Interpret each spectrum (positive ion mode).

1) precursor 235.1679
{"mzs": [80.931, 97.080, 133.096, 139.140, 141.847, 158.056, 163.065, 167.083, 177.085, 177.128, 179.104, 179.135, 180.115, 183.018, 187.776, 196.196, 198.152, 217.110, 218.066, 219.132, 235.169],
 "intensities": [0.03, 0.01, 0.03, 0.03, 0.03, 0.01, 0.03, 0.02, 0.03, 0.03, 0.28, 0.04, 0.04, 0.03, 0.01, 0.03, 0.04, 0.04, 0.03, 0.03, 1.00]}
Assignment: The ion is C15H23O2+. A better scan would help confirm this. Eluted at 6.1 min.

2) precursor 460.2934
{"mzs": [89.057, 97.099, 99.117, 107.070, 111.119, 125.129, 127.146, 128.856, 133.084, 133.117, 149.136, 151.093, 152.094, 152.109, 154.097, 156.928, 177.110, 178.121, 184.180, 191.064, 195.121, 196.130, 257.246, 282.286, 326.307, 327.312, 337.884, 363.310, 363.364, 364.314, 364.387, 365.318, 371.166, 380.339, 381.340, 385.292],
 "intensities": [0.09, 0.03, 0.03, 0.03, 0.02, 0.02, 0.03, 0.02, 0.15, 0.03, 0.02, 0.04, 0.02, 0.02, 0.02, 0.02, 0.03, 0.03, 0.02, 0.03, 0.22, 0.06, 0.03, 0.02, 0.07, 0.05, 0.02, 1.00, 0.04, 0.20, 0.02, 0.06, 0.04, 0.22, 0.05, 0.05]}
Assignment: Mass differences fit SO3 to 380.339. [M+NH4]+ of C20H42O8S; a weak lead is CCCCCCCCCCCCOCCOCCOCCOCCOS(=O)(=O)O or something close to it. Class: Organic sulfuric acids and derivatives. A better scan would help confirm this. Estimated probability 0.56. Eluted at 6.0 min.
Chance of each structure for C20H42O8S [M+NH4]+: CCCCCCCCCCCCOCCOCCOCCOCCOS(=O)(=O)O (0.56); none of these (0.44)

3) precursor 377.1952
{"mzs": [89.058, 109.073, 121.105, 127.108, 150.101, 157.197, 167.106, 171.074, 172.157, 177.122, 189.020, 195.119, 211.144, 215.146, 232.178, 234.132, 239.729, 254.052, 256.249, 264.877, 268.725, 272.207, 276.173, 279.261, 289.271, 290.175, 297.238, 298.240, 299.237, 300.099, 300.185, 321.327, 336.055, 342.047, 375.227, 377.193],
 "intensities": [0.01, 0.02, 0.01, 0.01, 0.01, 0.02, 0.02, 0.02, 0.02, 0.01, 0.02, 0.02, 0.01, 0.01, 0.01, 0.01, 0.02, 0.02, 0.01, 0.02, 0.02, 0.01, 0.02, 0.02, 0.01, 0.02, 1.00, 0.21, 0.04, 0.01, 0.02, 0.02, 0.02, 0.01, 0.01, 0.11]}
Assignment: Mass differences fit SO3 to 297.238. Likely formula C16H34O6S ([M+Na]+, ion C16H34NaO6S+). Estimated probability 0.85. Eluted at 5.7 min.
Chance of each structure for C16H34O6S [M+Na]+: 2-(2-dodecoxyethoxy)ethyl hydrogen sulfate, CCCCCCCCCCCCOCCOCCOS(=O)(=O)O (0.46); none of these (0.54)

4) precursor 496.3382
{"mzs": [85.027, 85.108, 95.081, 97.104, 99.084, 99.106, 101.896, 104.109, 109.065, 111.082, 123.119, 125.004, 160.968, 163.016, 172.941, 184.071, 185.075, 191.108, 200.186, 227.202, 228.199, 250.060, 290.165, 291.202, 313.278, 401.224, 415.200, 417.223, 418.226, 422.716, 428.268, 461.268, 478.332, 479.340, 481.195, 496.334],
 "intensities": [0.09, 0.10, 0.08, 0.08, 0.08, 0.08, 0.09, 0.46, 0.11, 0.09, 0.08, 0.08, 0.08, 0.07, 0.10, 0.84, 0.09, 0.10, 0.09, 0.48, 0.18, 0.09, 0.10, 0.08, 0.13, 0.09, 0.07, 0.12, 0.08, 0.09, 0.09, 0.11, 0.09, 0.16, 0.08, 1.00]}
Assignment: The ion is C24H51NO7P+. Eluted at 6.0 min.

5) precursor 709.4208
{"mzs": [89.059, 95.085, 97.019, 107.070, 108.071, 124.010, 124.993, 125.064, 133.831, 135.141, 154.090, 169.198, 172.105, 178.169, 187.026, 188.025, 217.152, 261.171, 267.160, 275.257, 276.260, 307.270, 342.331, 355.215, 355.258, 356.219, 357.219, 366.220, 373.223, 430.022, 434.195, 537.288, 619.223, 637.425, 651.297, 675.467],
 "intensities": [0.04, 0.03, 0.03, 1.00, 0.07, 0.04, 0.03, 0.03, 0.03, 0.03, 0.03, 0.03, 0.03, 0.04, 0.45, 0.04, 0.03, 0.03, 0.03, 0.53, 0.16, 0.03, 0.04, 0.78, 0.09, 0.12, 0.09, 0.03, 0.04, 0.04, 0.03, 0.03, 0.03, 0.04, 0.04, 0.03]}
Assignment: Tentative composition C32H69O12S2+. Class: Organic sulfuric acids and derivatives. Estimated probability 0.88. Eluted at 5.8 min.

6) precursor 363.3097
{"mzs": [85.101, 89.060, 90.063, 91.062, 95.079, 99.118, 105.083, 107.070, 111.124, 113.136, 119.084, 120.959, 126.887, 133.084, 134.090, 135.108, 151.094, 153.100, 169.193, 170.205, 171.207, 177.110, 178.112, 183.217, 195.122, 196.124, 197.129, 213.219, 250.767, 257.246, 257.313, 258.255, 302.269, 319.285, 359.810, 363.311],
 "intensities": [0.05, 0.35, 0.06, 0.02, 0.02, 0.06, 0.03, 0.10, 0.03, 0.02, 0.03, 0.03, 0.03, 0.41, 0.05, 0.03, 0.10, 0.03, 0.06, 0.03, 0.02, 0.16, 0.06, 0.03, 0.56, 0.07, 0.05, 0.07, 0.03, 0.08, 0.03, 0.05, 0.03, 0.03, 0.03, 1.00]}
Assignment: [M+H]+ of C20H42O5; a weak lead is 3,6,9,12-Tetraoxatetracosan-1-ol, CCCCCCCCCCCCOCCOCCOCCOCCO or something close to it. A better scan would help confirm this. Estimated probability 0.54. Eluted at 5.9 min.
Chance of each structure for C20H42O5 [M+H]+: 3,6,9,12-Tetraoxatetracosan-1-ol, CCCCCCCCCCCCOCCOCCOCCOCCO (0.17); 2-[2-[2-[2-(4-methylundecoxy)ethoxy]ethoxy]ethoxy]ethanol, CCCCCCCC(C)CCCOCCOCCOCCOCCO (0.04); 2-[2-[2-[2-(5-methylundecoxy)ethoxy]ethoxy]ethoxy]ethanol, CCCCCCC(C)CCCCOCCOCCOCCOCCO (0.03); 2-[2-[2-[2-(3-methylundecoxy)ethoxy]ethoxy]ethoxy]ethanol, CCCCCCCCC(C)CCOCCOCCOCCOCCO (0.03); none of these (0.73)

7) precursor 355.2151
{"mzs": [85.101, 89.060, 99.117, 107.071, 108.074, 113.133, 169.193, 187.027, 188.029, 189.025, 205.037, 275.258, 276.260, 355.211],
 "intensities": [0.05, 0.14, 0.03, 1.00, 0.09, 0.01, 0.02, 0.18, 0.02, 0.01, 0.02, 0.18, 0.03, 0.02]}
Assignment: Mass differences fit SO3 to 275.258. The ion is C16H35O6S+. Eluted at 5.7 min.

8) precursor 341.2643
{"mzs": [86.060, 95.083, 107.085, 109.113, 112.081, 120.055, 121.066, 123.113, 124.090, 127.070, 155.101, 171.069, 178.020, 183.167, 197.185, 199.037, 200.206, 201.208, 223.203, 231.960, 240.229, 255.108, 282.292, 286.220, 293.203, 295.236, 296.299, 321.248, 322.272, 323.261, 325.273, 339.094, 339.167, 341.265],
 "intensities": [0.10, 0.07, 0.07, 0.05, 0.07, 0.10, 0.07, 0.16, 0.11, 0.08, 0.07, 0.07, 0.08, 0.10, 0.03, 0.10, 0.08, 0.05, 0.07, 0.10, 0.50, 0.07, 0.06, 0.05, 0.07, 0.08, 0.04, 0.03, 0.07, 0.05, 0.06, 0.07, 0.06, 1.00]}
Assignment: The ion is C18H38NaO4+. Another ion of the same compound would help confirm this. Eluted at 5.8 min.

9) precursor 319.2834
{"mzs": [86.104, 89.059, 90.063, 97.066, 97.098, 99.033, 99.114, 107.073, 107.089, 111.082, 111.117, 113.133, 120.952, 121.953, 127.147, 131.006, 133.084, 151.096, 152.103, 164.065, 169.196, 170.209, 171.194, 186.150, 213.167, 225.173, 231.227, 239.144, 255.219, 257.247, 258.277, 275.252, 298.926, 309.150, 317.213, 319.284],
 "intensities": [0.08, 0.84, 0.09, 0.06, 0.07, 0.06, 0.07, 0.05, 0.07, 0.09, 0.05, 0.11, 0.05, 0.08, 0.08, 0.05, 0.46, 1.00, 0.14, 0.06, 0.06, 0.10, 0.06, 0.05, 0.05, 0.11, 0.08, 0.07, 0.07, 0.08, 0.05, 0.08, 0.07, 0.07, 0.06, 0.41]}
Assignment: The ion is C18H39O4+. A better scan would help confirm this. Estimated probability 0.93. Eluted at 5.9 min.
Chance of each structure for C18H38O4 [M+H]+: Triethylene Glycol Monododecyl Ether, CCCCCCCCCCCCOCCOCCOCCO (0.15); 2-[2-[2-(4-methylundecoxy)ethoxy]ethoxy]ethanol, CCCCCCCC(C)CCCOCCOCCOCCO (0.03); none of these (0.82)

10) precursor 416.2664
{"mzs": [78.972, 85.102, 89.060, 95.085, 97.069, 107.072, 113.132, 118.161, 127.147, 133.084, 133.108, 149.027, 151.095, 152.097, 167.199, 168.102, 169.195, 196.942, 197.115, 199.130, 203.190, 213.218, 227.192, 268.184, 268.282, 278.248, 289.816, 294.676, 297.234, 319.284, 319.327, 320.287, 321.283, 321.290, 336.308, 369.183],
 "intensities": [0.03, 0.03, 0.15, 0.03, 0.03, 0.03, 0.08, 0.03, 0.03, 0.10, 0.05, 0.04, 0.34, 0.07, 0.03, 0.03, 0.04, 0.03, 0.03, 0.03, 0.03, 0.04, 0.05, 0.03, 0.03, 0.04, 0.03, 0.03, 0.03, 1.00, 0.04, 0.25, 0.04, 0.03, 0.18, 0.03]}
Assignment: Mass differences fit SO3 to 336.308. [M+NH4]+ of C18H38O7S; a weak lead is 2-[2-(2-dodecoxyethoxy)ethoxy]ethyl hydrogen sulfate, CCCCCCCCCCCCOCCOCCOCCOS(=O)(=O)O or something close to it. Estimated probability 0.59. Eluted at 5.8 min.
Chance of each structure for C18H38O7S [M+NH4]+: 2-[2-(2-dodecoxyethoxy)ethoxy]ethyl hydrogen sulfate, CCCCCCCCCCCCOCCOCCOCCOS(=O)(=O)O (0.59); none of these (0.41)

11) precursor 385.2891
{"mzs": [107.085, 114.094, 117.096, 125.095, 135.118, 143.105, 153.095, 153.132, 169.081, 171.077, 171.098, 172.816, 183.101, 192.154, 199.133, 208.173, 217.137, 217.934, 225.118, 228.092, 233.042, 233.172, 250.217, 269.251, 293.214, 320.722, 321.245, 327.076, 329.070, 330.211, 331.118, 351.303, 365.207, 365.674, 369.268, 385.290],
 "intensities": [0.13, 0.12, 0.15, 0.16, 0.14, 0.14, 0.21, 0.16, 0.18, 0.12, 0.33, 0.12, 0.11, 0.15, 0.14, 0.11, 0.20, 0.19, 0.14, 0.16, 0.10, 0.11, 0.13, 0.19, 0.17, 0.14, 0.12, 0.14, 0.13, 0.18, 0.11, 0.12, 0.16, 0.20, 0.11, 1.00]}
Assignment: Tentative composition C20H42NaO5+. Another ion of the same compound would help confirm this. Some main peaks are unassigned, so the spectrum may be mixed. Eluted at 6.0 min.

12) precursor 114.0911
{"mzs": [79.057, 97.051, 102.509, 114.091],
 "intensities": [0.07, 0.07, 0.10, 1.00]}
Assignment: Tentative composition C6H12NO+. A better scan would help confirm this. Eluted at 6.0 min.

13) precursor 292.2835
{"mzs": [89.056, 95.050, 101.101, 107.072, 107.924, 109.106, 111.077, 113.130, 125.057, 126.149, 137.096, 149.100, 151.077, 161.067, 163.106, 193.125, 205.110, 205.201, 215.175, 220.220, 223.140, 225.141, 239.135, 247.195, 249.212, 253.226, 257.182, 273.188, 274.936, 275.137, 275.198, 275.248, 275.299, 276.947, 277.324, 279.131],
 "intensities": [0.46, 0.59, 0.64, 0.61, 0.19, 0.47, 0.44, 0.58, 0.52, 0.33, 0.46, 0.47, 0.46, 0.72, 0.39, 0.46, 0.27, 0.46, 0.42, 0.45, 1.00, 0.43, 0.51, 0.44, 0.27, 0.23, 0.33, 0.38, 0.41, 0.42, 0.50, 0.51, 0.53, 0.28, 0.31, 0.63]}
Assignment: No formula scored well. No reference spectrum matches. Eluted at 5.8 min.

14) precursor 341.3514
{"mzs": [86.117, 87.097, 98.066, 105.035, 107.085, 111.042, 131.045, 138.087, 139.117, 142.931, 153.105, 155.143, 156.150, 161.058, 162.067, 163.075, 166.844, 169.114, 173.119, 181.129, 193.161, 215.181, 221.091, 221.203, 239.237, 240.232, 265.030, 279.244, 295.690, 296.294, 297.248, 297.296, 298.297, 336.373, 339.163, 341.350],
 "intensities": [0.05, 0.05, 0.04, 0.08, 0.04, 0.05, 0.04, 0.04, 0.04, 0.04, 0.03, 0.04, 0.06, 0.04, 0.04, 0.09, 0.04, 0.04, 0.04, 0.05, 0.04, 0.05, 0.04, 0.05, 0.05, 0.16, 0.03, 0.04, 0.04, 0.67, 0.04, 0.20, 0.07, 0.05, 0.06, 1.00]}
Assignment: Mass differences fit C2H7N to 296.294. Tentative composition C21H45N2O+. Estimated probability 0.54. Eluted at 6.1 min.
Chance of each structure for C21H44N2O [M+H]+: N-[3-(dimethylamino)propyl]hexadecanamide, CCCCCCCCCCCCCCCC(=O)NCCCN(C)C (0.20); N-[2-(dimethylamino)ethyl]heptadecanamide, CCCCCCCCCCCCCCCCC(=O)NCCN(C)C (0.04); none of these (0.76)

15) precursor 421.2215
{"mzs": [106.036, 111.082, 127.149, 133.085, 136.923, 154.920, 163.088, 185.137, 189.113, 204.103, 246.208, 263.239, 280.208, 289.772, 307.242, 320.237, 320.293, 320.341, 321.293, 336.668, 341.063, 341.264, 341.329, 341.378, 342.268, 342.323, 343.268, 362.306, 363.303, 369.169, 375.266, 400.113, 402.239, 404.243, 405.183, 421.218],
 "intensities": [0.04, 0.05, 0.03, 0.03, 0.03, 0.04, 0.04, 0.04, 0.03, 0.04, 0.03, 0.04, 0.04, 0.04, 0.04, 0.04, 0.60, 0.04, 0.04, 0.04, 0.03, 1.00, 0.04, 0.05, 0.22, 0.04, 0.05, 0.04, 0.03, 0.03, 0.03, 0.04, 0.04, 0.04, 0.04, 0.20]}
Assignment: Mass differences fit SO3 to 341.264. [M+Na]+ of C18H38O7S; a weak lead is 2-[2-(2-dodecoxyethoxy)ethoxy]ethyl hydrogen sulfate, CCCCCCCCCCCCOCCOCCOCCOS(=O)(=O)O or something close to it. Class: Organic sulfuric acids and derivatives. Estimated probability 0.61. Eluted at 5.9 min.
Chance of each structure for C18H38O7S [M+Na]+: 2-[2-(2-dodecoxyethoxy)ethoxy]ethyl hydrogen sulfate, CCCCCCCCCCCCOCCOCCOCCOS(=O)(=O)O (0.61); none of these (0.39)

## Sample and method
Sample origin: Homo sapiens
Mass spectrometer: maXis
Method: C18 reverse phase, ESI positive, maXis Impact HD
Clinical group: healthy
Extract: ethanol-water (1:1)
Material: skin swab, thumb
Study: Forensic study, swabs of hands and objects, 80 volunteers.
